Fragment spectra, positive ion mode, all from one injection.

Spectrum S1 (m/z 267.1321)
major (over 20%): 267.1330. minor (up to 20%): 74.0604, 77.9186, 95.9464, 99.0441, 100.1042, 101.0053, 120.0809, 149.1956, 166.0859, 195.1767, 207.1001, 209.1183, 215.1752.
Small ions: 120.0809 C8H10N+, 99.0441 C5H7O2+, 74.0604 C3H8NO+. Observed at 49 s.

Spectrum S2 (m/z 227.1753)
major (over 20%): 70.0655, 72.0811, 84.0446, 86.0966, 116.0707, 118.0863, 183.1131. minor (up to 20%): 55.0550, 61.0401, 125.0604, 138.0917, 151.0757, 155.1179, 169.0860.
Best ion formula, uncertain: C12H23N2O2+. Observed at 48 s.
Annotated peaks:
70.0655 C4H8N+ (loss of C8H15NO2)
72.0811 C4H10N+ (loss of C8H13NO2)
84.0446 C4H6NO+ (loss of C8H17NO)
86.0966 C5H12N+ (loss of C7H11NO2)
116.0707 C5H10NO2+ (loss of C7H13N)
118.0863 C5H12NO2+ (loss of C7H11N)
138.0917 C8H12NO+ (loss of C4H11NO)
155.1179 C8H15N2O+ (loss of C4H8O)
183.1131 C9H15N2O2+ (loss of C3H8)

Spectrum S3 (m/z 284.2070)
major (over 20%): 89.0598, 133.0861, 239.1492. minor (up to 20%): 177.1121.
[M+NH4]+ of C12H26O6; best candidate, uncertain: 3,6,9,12,15-Pentaoxaheptadecan-1-ol, CCOCCOCCOCCOCCOCCO. Class: Organooxygen compounds. Observed at 49 s.
Possible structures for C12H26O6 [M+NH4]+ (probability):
54% 3,6,9,12,15-Pentaoxaheptadecan-1-ol, CCOCCOCCOCCOCCOCCO
46% not listed
Annotated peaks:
89.0598 C4H9O2+ (loss of C8H21NO4)
133.0861 C6H13O3+ (loss of C6H17NO3)
239.1492 C10H23O6+ (loss of C2H7N)

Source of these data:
Organism: Homo sapiens
Mass spectrometer: Q Exactive
Study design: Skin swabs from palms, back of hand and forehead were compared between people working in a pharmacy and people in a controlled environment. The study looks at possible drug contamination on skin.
Material: skin swab
Dataset: Pharm vs Control Skin study
MassIVE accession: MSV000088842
